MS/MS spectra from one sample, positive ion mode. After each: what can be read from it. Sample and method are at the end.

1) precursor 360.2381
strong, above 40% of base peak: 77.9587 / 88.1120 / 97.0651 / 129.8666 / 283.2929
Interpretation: Tentative composition C18H34NO6+. This scan alone may not settle the call. Some main peaks are unassigned, so the spectrum may be mixed. The spectrum may be mixed. tR 7.8 min. Energy setting: 30.

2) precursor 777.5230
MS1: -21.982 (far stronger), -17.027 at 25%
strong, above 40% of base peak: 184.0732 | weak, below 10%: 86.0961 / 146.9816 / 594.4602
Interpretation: The ion is C42H76NNaO8P+. What was isolated is the M+1 isotope of that ion. tR 7.8 min. Energy setting: 30.

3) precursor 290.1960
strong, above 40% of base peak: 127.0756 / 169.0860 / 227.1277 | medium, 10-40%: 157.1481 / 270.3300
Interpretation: Tentative composition C14H28NO5+. This scan alone may not settle the call. Some main peaks are unassigned, so the spectrum may be mixed. The spectrum may be mixed. tR 7.8 min. Energy setting: 30.

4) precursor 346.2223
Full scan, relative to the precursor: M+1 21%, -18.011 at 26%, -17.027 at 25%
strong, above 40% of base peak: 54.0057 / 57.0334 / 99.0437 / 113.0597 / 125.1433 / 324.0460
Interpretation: Tentative composition C17H32NO6+. This scan alone may not settle the call. tR 7.9 min. Energy setting: 30.
Peak assignments: 57.0334 C3H5O+; 99.0437 C5H7O2+; 113.0597 C6H9O2+

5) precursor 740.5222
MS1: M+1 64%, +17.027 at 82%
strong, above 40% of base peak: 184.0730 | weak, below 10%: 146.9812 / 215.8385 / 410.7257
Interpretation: Likely formula C41H74NO8P ([M+H]+, ion C41H75NO8P+). tR 7.9 min. Energy setting: 30.
Peak assignments: 184.0730 C5H15NO4P+

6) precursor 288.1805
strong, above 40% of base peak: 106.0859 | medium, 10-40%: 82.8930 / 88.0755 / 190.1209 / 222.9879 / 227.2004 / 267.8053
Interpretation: The ion is C14H26NO5+. This scan alone may not settle the call. The spectrum may be mixed. tR 7.9 min. Energy setting: 30.
Peak assignments: 88.0755 C4H10NO+; 106.0859 C4H12NO2+

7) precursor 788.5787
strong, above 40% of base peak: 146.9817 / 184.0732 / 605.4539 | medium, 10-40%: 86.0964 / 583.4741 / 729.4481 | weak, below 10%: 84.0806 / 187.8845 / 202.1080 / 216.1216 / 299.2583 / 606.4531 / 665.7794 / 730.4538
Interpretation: Tentatively the lipid PS O-37:2 (C43H82NO9P, [M+H]+). This scan alone may not settle the call. The spectrum may be mixed. tR 7.9 min. Energy setting: 30.
Peak assignments: 84.0806 C5H10N+; 86.0964 C5H12N+; 184.0732 C5H15NO4P+; 216.1216 C10H18NO4+; 299.2583 C18H35O3+; 605.4539 C33H66O7P+

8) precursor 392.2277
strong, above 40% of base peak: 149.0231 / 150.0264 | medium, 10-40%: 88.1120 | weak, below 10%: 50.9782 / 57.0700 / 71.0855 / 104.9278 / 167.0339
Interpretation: Tentative composition C18H34NO8+. This spectrum alone may not be enough to confirm it. The spectrum may be mixed. tR 7.8 min. Energy setting: 30.
Peak assignments: 57.0700 C4H9+; 71.0855 C5H11+; 149.0231 C8H5O3+; 167.0339 C8H7O4+

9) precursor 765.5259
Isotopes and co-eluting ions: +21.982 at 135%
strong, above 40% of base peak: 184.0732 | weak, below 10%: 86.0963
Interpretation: Tentatively CCC=CCC=CCC=CCCCCCCCC(=O)OC(COC(=O)CCCCC=CCC=CCC=CCCCCC)COP(=O)(O)OCCN(C)C or a related isomer (C43H74NO8P, [M+H]+). What was isolated is the M+1 isotope of that ion. tR 7.9 min. Energy setting: 30.

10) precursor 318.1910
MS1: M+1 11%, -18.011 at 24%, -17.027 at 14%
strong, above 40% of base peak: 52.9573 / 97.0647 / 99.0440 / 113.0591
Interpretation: Tentative composition C15H28NO6+. tR 7.9 min. Energy setting: 30.
Peak assignments: 97.0647 C6H9O+; 99.0440 C5H7O2+; 113.0591 C6H9O2+

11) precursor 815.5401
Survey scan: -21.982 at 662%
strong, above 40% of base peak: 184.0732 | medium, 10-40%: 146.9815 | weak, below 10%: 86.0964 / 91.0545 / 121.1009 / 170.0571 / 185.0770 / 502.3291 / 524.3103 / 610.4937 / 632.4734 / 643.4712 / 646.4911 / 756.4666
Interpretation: Probably PE 42:9, C47H76NO8P, as [M+H]+. What was isolated is the M+1 isotope of that ion. tR 7.9 min. Energy setting: 30.

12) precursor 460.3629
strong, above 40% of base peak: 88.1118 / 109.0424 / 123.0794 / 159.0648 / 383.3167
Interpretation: Tentative composition C25H50NO6+. The spectrum may be mixed. tR 7.9 min. Energy setting: 30.
Peak assignments: 123.0794 C8H11O+; 159.0648 C7H11O4+

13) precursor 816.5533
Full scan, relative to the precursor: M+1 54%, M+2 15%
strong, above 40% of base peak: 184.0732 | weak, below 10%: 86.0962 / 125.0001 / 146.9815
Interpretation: Tentative composition C47H79NO8P+. tR 7.9 min. Energy setting: 30.
Peak assignments: 184.0732 C5H15NO4P+

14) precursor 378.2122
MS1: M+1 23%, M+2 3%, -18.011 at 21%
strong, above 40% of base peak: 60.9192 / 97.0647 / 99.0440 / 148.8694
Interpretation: Tentative composition C17H32NO8+. This scan alone may not settle the call. tR 7.9 min. Energy setting: 30.
Peak assignments: 97.0647 C6H9O+; 99.0440 C5H7O2+

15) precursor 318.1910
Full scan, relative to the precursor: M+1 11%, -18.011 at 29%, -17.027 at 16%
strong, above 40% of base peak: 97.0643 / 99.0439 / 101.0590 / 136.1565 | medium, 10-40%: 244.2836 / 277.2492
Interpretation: Tentative composition C15H28NO6+. tR 7.8 min. Energy setting: 30.
Peak assignments: 97.0643 C6H9O+; 99.0439 C5H7O2+; 101.0590 C5H9O2+

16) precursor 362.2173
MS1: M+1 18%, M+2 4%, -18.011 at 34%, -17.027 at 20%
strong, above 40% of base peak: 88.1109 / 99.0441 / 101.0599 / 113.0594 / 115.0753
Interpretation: Tentative composition C17H32NO7+. tR 7.9 min. Energy setting: 30.
Peak assignments: 99.0441 C5H7O2+; 101.0599 C5H9O2+; 113.0594 C6H9O2+; 115.0753 C6H11O2+

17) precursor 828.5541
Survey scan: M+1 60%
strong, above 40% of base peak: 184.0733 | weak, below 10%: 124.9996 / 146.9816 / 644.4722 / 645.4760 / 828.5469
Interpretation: Probably PC 40:9, C48H78NO8P, as [M+H]+. tR 7.9 min. Energy setting: 30.
Peak assignments: 184.0733 C5H15NO4P+; 828.5469 precursor

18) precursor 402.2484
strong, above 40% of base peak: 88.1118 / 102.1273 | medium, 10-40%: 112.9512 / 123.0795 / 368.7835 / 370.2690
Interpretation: Tentative composition C20H36NO7+. This ion alone may not settle the call. The spectrum may be mixed. tR 7.8 min. Energy setting: 30.
Peak assignments: 88.1118 C5H14N+; 102.1273 C6H16N+; 123.0795 C8H11O+

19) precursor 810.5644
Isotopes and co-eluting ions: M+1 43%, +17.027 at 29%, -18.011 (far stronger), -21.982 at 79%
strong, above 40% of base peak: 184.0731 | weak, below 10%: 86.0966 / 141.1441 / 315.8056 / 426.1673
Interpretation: Likely formula C45H80NO9P ([M+H]+, ion C45H81NO9P+). tR 7.9 min. Energy setting: 30.
Peak assignments: 86.0966 C5H12N+; 184.0731 C5H15NO4P+; 426.1673 C20H29NO7P+

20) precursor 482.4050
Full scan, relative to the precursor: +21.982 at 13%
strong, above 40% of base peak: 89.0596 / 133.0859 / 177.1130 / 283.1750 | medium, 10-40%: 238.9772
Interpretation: Tentatively CCCCCCCCCCCCCOCCOCCOCCOCCOCCOCCO or a related isomer (C25H52O7, [M+NH4]+). Class: Organooxygen compounds. tR 7.8 min. Energy setting: 30.
Possible structures for C25H52O7 [M+NH4]+ (probability): CCCCCCCCCCCCCOCCOCCOCCOCCOCCOCCO, p=0.45; something else, p=0.55
Peak assignments: 283.1750 C12H27O7+

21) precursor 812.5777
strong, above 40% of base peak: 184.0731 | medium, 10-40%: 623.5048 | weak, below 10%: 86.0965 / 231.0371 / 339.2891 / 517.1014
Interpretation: Tentative composition C45H83NO9P+. The spectrum may be mixed. tR 7.9 min. Energy setting: 30.
Peak assignments: 86.0965 C5H12N+; 184.0731 C5H15NO4P+; 339.2891 C21H39O3+

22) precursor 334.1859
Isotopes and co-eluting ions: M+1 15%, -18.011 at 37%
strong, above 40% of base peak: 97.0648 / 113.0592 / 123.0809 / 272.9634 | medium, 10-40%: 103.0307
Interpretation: Likely formula C15H24O7 ([M+NH4]+, ion C15H28NO7+). This scan alone may not settle the call. tR 7.9 min. Energy setting: 30.
Peak assignments: 97.0648 C6H9O+; 113.0592 C6H9O2+; 123.0809 C8H11O+

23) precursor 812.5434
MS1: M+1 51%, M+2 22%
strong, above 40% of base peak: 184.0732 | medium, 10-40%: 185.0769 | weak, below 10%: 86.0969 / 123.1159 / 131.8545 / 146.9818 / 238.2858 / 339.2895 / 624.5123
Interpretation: The ion is C44H79NO10P+. This scan alone may not settle the call. tR 7.8 min. Energy setting: 30.
Peak assignments: 86.0969 C5H12N+; 184.0732 C5H15NO4P+; 339.2895 C21H39O3+

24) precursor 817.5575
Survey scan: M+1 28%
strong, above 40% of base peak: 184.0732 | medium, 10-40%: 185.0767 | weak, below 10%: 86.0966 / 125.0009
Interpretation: Tentative composition C47H79NO8P+. tR 7.9 min. Energy setting: 30.

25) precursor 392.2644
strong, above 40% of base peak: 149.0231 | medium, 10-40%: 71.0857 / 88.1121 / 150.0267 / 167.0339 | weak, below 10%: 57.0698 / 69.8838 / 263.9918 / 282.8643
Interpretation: By mass alone: 88.1121 C5H14N+, 71.0857 C5H11+, 57.0698 C4H9+. The spectrum may be mixed. tR 7.9 min. Energy setting: 30.

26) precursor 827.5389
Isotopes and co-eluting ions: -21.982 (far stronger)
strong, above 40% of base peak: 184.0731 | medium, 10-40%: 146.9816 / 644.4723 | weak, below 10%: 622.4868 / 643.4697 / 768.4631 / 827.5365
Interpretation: The ion is C46H78NNaO8P+. What was isolated is the M+1 isotope of that ion. tR 7.8 min. Energy setting: 30.

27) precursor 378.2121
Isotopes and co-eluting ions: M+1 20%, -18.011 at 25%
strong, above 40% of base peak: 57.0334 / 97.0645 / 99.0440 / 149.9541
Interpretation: Tentative composition C17H32NO8+. This scan alone may not settle the call. tR 7.8 min. Energy setting: 30.
Peak assignments: 57.0334 C3H5O+; 97.0645 C6H9O+; 99.0440 C5H7O2+

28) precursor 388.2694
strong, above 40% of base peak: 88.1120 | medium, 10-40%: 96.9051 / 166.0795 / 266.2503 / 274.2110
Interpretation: Tentative composition C20H38NO6+. This scan alone may not settle the call. The spectrum may be mixed. tR 7.9 min. Energy setting: 30.

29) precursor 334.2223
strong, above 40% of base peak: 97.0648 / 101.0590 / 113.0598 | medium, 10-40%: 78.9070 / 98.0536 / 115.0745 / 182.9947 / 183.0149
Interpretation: Tentative composition C16H32NO6+. The spectrum may be mixed. tR 7.9 min. Energy setting: 30.
Peak assignments: 97.0648 C6H9O+; 101.0590 C5H9O2+; 113.0598 C6H9O2+; 115.0745 C6H11O2+

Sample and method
MS platform: Thermo Orbitrap ID-X Tribrid
Run type: pooled QC
Method: positive mode lipidomics, C18
Sample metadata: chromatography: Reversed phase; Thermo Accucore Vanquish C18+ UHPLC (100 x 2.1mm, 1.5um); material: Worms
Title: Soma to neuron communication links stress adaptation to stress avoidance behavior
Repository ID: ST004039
